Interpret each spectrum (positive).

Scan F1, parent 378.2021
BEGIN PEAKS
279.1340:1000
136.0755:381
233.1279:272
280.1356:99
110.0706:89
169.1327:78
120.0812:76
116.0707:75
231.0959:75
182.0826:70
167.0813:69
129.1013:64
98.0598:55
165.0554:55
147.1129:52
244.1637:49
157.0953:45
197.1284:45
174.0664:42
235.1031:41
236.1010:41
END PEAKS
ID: Tentatively Val-Pro-Tyr, CC(C)C(N)C(=O)N1CCCC1C(=O)NC(Cc1ccc(O)cc1)C(=O)O or a related isomer (C19H27N3O5, [M+H]+). Likely class: Carboxylic acids and derivatives. Confidence 0.51. Retention time: 2.3 min.
Fragment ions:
  98.0598 C5H8NO+
  110.0706 C5H8N3+
  116.0707 C5H10NO2+
  120.0812 C8H10N+
  129.1013 C6H13N2O+
  136.0755 C8H10NO+
  147.1129 C6H15N2O2+
  165.0554 C9H9O3+
  167.0813 C8H11N2O2+
  169.1327 C9H17N2O+
  174.0664 C9H8N3O+
  182.0826 C9H12NO3+
  197.1284 C10H17N2O2+
  231.0959 C9H15N2O5+
  233.1279 C13H17N2O2+
  236.1010 C11H14N3O3+
  244.1637 C11H22N3O3+
  279.1340 C14H19N2O4+ (loss of C5H9NO)
Ranked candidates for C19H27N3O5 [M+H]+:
  Val-Pro-Tyr, CC(C)C(N)C(=O)N1CCCC1C(=O)NC(Cc1ccc(O)cc1)C(=O)O 0.51
  something else 0.49

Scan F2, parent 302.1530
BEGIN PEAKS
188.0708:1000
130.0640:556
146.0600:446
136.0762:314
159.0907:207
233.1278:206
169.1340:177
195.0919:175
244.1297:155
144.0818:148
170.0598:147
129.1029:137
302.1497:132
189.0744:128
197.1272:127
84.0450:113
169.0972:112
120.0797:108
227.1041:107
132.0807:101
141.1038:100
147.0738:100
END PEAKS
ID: Tentative composition C16H20N3O3+. May be an in-source fragment. Confidence 0.52. Retention time: 2.4 min.
Fragment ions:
  84.0450 C4H6NO+
  120.0797 C8H10N+
  129.1029 C6H13N2O+
  130.0640 C9H8N+
  132.0807 C9H10N+
  136.0762 C8H10NO+
  141.1038 C7H13N2O+
  144.0818 C10H10N+
  146.0600 C9H8NO+
  159.0907 C10H11N2+
  169.0972 C8H13N2O2+
  170.0598 C11H8NO+
  188.0708 C11H10NO2+
  195.0919 C13H11N2+
  197.1272 C10H17N2O2+
  233.1278 C13H17N2O2+ (loss of C3H3NO)
  302.1497 C16H20N3O3+ precursor

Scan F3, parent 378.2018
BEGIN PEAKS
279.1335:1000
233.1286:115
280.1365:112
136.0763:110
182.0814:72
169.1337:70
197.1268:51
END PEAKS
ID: Tentatively Val-Pro-Tyr, CC(C)C(N)C(=O)N1CCCC1C(=O)NC(Cc1ccc(O)cc1)C(=O)O or a related isomer (C19H27N3O5, [M+H]+). Likely class: Carboxylic acids and derivatives. Confidence 0.53. Retention time: 2.3 min.
Fragment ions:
  136.0763 C8H10NO+
  169.1337 C9H17N2O+
  182.0814 C9H12NO3+
  197.1268 C10H17N2O2+
  233.1286 C13H17N2O2+
  279.1335 C14H19N2O4+ (loss of C5H9NO)
Ranked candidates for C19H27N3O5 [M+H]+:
  Val-Pro-Tyr, CC(C)C(N)C(=O)N1CCCC1C(=O)NC(Cc1ccc(O)cc1)C(=O)O 0.53
  something else 0.47

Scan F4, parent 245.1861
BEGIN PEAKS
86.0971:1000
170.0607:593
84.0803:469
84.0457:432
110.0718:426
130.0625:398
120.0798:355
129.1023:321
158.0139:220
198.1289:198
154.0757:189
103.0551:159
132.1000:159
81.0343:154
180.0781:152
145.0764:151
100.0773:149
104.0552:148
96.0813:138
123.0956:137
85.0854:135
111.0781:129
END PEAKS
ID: Tentative composition C12H25N2O3+. Likely class: Carboxylic acids and derivatives. This scan alone may not settle the call. Confidence 0.69. Retention time: 2.4 min.
Fragment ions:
  81.0343 C5H5O+
  84.0457 C4H6NO+
  84.0803 C5H10N+
  86.0971 C5H12N+
  96.0813 C6H10N+
  100.0773 C5H10NO+
  103.0551 C8H7+
  120.0798 C8H10N+
  129.1023 C6H13N2O+

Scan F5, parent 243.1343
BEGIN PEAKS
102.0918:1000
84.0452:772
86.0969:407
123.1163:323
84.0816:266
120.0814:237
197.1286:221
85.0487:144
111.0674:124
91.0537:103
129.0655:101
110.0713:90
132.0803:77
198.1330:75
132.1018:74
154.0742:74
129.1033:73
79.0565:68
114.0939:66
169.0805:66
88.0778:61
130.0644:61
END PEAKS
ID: Tentative composition C11H19N2O4+. Likely class: Carboxylic acids and derivatives. Confidence 0.66. Retention time: 2.3 min.
Fragment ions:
  84.0452 C4H6NO+
  84.0816 C5H10N+
  86.0969 C5H12N+
  91.0537 C7H7+
  102.0918 C5H12NO+
  120.0814 C8H10N+
  123.1163 C9H15+
  129.0655 C5H9N2O2+
  129.1033 C6H13N2O+
  130.0644 C9H8N+
  132.0803 C9H10N+
  132.1018 C6H14NO2+
  197.1286 C10H17N2O2+ (loss of CH2O2)
Ranked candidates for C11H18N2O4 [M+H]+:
  Pyroglutamylleucine, CC(C)CC(NC(=O)C1CCC(=O)N1)C(=O)O 0.14
  CC(C)CC1NC(=O)C2(O)CC(O)CN2C1=O 0.03
  something else 0.83

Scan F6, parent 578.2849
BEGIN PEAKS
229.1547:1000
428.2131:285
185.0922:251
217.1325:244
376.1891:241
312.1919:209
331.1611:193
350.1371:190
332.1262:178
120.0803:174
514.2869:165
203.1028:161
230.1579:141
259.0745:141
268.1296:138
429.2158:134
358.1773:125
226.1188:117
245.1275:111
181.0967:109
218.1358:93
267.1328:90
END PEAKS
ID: C24H44N5O9S+; most likely C24H43N5O9S as [M+H]+. No structure assigned. Confidence 0.85. Retention time: 2.4 min.
Fragment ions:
  120.0803 C8H10N+
  181.0967 C9H13N2O2+
  185.0922 C8H13N2O3+
  203.1028 C8H15N2O4+
  217.1325 C13H17N2O+
  226.1188 C10H16N3O3+
  229.1547 C11H21N2O3+

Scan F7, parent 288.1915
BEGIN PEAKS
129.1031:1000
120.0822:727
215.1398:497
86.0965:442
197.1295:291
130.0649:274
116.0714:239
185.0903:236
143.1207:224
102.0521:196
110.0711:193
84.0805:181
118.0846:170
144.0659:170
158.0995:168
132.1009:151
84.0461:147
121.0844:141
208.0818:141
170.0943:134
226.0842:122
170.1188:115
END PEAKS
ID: C13H26N3O4+; most likely C13H25N3O4 as [M+H]+. No structure assigned. This scan alone may not settle the call. Confidence 0.89. Retention time: 2.4 min.
Fragment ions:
  84.0461 C4H6NO+
  84.0805 C5H10N+
  86.0965 C5H12N+
  110.0711 C5H8N3+
  116.0714 C5H10NO2+
  118.0846 C5H12NO2+
  120.0822 C8H10N+
  129.1031 C6H13N2O+
  130.0649 C9H8N+
  132.1009 C6H14NO2+
  144.0659 C6H10NO3+
  170.1188 C9H16NO2+
  185.0903 C8H13N2O3+
  197.1295 C10H17N2O2+ (loss of C3H9NO2)
  215.1398 C10H19N2O3+ (loss of C3H7NO)
Ranked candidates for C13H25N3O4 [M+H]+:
  Ile-Gly-Val, CCC(C)C(N)C(=O)NCC(=O)NC(C(=O)O)C(C)C 0.11
  something else 0.89

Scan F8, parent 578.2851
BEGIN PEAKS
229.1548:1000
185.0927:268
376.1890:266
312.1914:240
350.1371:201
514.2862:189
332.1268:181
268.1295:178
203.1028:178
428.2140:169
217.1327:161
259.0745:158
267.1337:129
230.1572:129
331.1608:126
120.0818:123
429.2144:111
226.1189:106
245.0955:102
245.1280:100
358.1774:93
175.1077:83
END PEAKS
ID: C24H44N5O9S+; most likely C24H43N5O9S as [M+H]+. No structure assigned. Confidence 0.87. Retention time: 2.4 min.
Fragment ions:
  120.0818 C8H10N+
  175.1077 C7H15N2O3+
  185.0927 C8H13N2O3+
  203.1028 C8H15N2O4+
  217.1327 C13H17N2O+
  226.1189 C10H16N3O3+
  229.1548 C11H21N2O3+
  245.1280 C14H17N2O2+
  267.1337 C13H19N2O4+
  268.1295 C12H18N3O4+

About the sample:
Source given for the study: environmental samples
Mass spectrometer: maXis
Preparation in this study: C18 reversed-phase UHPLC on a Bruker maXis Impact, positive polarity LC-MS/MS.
Setting: cave
Material: bacterial isolate
Data set: Cave Bacteria Metabolic Profiling
